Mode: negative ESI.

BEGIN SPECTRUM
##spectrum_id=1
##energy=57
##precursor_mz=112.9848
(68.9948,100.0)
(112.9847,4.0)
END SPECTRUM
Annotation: [M-H]- of C2HF3O2, probably Trifluoroacetic acid, O=C(O)C(F)(F)F. A better scan would help confirm this. It comes off at 3.3 min.
Structure candidates for C2HF3O2 [M-H]-, most likely first: Trifluoroacetic acid, O=C(O)C(F)(F)F, p=77%; none of these, p=23%
Peak assignments: m/z 112.9847 precursor; m/z 68.9948 CF3- loss of CO2

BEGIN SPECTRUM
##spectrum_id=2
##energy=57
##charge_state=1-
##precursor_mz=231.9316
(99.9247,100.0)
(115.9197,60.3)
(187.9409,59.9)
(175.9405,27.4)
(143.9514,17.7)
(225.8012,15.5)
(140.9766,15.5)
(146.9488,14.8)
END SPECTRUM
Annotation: Likely inorganic or metal-containing ion. It comes off at 3.3 min.

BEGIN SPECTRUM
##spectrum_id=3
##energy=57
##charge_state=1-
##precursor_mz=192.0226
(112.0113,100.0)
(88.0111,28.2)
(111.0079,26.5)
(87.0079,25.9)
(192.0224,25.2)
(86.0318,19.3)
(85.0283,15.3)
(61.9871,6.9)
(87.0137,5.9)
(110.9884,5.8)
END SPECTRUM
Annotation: The ion is C6H7O7-. The selected precursor is its M+1 isotope peak. It comes off at 3.3 min.

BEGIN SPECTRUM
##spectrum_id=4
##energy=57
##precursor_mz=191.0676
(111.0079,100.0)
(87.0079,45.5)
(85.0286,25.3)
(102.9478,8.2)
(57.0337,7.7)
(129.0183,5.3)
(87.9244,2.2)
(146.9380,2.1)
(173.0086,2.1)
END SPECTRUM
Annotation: Tentative composition C6H11N2O5-. The spectrum may be mixed. It comes off at 3.4 min.
Peak assignments: m/z 129.0183 C5H5O4- loss of CH6N2O; m/z 111.0079 C5H3O3- loss of CH8N2O2; m/z 87.0079 C3H3O3-; m/z 85.0286 C4H5O2-; m/z 57.0337 C3H5O-

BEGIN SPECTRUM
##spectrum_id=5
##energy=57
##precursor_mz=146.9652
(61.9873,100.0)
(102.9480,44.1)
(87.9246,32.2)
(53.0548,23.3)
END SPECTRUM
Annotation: Likely inorganic or metal-containing ion. A better scan would help confirm this. The spectrum may be mixed. It comes off at 3.4 min.

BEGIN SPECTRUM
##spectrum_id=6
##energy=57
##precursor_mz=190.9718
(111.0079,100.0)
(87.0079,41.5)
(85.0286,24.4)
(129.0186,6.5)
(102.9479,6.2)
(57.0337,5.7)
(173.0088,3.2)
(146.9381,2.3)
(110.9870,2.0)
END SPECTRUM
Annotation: Formula: undetermined. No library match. The spectrum may be mixed. It comes off at 3.4 min.

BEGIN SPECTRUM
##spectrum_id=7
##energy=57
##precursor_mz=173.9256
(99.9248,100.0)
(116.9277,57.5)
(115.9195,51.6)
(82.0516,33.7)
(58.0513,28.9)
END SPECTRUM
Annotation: Likely inorganic or metal-containing ion. It comes off at 3.4 min.

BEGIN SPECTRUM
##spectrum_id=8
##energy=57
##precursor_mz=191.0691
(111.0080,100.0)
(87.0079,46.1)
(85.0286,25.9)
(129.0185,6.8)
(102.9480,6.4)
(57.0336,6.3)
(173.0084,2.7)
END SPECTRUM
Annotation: Tentative composition C6H11N2O5-. The spectrum may be mixed. It comes off at 3.3 min.
Peak assignments: m/z 129.0185 C5H5O4- loss of CH6N2O; m/z 111.0080 C5H3O3- loss of CH8N2O2; m/z 87.0079 C3H3O3-; m/z 85.0286 C4H5O2-; m/z 57.0336 C3H5O-

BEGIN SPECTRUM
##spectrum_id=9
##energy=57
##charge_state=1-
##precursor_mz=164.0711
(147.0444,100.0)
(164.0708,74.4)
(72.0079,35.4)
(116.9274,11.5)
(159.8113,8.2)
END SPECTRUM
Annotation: [M-H]- of C9H11NO2, probably Phenylalanine, NC(Cc1ccccc1)C(=O)O. Likely class: Carboxylic acids and derivatives. It comes off at 3.4 min.
Structure candidates for C9H11NO2 [M-H]-, most likely first: Phenylalanine, NC(Cc1ccccc1)C(=O)O, p=75%; none of these, p=25%
Peak assignments: m/z 164.0708 precursor; m/z 147.0444 C9H7O2- loss of NH3; m/z 72.0079 C2H2NO2- loss of C7H8

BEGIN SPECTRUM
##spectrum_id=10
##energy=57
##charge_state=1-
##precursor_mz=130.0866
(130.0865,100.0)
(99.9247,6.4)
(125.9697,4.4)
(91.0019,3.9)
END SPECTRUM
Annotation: Tentative composition C6H12NO2-. It comes off at 3.4 min.

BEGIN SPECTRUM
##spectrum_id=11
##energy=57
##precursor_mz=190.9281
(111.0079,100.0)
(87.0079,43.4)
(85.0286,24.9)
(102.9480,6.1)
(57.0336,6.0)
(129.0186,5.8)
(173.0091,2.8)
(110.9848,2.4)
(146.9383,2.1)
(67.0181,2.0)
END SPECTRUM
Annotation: Likely inorganic or metal-containing ion. A better scan would help confirm this. The spectrum may be mixed. It comes off at 3.3 min.

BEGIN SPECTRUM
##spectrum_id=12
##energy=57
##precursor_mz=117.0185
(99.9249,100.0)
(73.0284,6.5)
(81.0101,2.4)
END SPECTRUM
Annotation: Tentative composition C4H5O4-. The spectrum may be mixed. It comes off at 3.4 min.

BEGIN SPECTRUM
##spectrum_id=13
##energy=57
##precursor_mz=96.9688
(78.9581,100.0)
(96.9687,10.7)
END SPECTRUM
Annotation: Tentative composition CH2ClO3-. A better scan would help confirm this. It comes off at 3.3 min.
Peak assignments: m/z 96.9687 precursor; m/z 78.9581 CClO2- loss of H2O

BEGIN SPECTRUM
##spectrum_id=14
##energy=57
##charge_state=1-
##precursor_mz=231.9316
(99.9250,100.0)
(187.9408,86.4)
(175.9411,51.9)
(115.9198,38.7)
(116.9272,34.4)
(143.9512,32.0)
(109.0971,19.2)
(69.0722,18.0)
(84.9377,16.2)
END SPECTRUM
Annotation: Likely inorganic or metal-containing ion. It comes off at 3.4 min.

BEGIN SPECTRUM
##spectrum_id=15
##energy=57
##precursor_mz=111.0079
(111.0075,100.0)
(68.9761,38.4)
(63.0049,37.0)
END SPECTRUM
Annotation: The ion is C5H3O3-. A better scan would help confirm this. It comes off at 3.4 min.

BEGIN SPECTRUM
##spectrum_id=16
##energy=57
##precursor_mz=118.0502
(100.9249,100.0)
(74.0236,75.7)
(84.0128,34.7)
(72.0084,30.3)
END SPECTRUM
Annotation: Tentative composition C4H8NO3-. It comes off at 3.4 min.

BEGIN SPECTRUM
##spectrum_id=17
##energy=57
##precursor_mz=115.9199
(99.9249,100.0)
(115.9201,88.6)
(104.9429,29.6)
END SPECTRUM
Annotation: Likely inorganic or metal-containing ion. A better scan would help confirm this. The spectrum may be mixed. It comes off at 3.3 min.

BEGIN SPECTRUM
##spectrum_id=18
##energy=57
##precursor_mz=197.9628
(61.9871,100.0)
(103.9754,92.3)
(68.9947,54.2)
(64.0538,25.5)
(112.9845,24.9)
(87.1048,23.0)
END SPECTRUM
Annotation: Probably not a sample metabolite as such: salt cluster ion, C2NO5F3Na-. It comes off at 3.4 min.

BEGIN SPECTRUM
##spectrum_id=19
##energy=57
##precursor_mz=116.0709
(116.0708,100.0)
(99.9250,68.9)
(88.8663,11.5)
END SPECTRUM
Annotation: Tentative composition C5H10NO2-. A better scan would help confirm this. It comes off at 3.4 min.

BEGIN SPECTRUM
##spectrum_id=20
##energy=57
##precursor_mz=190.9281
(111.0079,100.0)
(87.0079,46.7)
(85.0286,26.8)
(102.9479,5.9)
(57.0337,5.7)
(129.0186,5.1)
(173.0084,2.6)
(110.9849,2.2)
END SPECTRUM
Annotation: Likely inorganic or metal-containing ion. A better scan would help confirm this. The spectrum may be mixed. It comes off at 3.4 min.

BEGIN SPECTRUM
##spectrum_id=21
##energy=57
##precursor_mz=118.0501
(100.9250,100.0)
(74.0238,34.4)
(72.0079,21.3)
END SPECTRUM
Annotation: The ion is C4H8NO3-. It comes off at 3.4 min.

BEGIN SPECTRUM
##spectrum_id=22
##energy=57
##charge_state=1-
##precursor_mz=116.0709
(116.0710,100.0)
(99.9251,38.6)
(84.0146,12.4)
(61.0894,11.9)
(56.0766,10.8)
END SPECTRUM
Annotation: Tentative composition C5H10NO2-. It comes off at 3.3 min.

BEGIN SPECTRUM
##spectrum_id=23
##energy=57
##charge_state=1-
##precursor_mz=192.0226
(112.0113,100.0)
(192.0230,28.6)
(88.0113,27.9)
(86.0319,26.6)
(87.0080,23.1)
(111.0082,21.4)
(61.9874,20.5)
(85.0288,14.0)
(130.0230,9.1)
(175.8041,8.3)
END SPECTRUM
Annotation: The ion is C6H7O7-. The selected precursor is its M+1 isotope peak. It comes off at 3.4 min.

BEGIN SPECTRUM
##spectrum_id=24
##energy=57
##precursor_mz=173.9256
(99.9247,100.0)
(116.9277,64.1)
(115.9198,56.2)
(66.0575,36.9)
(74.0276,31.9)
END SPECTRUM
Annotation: Likely inorganic or metal-containing ion. It comes off at 3.3 min.

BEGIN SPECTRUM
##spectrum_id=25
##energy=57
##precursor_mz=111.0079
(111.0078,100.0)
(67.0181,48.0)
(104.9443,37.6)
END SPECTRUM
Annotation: Likely formula C5H4O3 ([M-H]-, ion C5H3O3-). A better scan would help confirm this. It comes off at 3.4 min.
Structure candidates for C5H4O3 [M-H]-, most likely first: 3-Furoic acid, O=C(O)c1ccoc1, p=29%; 2-Furoic acid, O=C(O)c1ccco1, p=6%; 4-hydroxy-5-methylidenefuran-2-one, C=C1OC(=O)C=C1O, p=3%; Itaconic anhydride, C=C1CC(=O)OC1=O, p=3%; none of these, p=59%
Peak assignments: m/z 111.0078 precursor; m/z 67.0181 C4H3O- loss of CO2

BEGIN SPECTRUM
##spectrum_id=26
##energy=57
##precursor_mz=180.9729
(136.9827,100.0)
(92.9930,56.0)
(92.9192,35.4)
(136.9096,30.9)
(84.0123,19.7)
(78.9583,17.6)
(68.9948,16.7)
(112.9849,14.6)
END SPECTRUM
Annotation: Likely inorganic or metal-containing ion. It comes off at 3.4 min.

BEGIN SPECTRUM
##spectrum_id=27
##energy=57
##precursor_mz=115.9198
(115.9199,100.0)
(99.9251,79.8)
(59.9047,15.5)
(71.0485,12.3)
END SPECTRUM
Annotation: Likely inorganic or metal-containing ion. A better scan would help confirm this. The spectrum may be mixed. It comes off at 3.4 min.

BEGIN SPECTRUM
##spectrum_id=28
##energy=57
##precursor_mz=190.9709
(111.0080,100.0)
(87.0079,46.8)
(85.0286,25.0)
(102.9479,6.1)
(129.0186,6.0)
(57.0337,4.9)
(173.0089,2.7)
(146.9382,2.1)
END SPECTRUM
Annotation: Formula: undetermined. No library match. The spectrum may be mixed. It comes off at 3.3 min.

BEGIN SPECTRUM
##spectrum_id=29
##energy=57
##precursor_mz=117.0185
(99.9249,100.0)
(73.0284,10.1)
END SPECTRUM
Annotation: The ion is C4H5O4-. The spectrum may be mixed. It comes off at 3.3 min.

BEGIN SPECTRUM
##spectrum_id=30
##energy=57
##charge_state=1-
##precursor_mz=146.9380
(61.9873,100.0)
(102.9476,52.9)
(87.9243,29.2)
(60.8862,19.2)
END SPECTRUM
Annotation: Likely inorganic or metal-containing ion. The spectrum may be mixed. It comes off at 3.4 min.

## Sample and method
Mass spectrometer: Thermo Q Exactive HF hybrid Orbitrap
Treatment: Dofetilide
Medium: Brain Heart Infusion
Run type: medium control
Material: bacterial growth medium
Dose: 20 µM
This injection: sample source: bacterial growth media
Study: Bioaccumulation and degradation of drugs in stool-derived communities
